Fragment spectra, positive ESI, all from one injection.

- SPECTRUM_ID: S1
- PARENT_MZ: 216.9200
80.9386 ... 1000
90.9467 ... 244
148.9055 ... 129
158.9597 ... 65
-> Reads as inorganic or metal-containing ion. (p = 0.80). It comes off at 1.8 min.

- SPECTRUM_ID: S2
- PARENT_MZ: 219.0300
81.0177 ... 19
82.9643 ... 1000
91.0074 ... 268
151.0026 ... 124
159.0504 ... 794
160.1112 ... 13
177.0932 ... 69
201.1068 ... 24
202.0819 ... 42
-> Reads as inorganic or metal-containing ion. This scan alone may not settle the call. (p = 0.78). It comes off at 1.7 min.

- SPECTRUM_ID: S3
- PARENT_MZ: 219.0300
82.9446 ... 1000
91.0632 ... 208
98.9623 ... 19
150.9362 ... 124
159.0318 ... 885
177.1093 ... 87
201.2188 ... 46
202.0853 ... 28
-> Reads as inorganic or metal-containing ion. This scan alone may not settle the call. (p = 0.78). It comes off at 1.8 min.

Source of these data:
Sample origin: Homo sapiens
Acquired on: LTQ Orbitrap Velos (Thermo Scientific)
Preparation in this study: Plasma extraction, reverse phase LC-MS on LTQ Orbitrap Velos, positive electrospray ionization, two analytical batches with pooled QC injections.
Run details: material: maternal plasma
Study: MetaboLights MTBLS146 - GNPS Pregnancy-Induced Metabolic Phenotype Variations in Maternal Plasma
Keywords: Homo sapiens
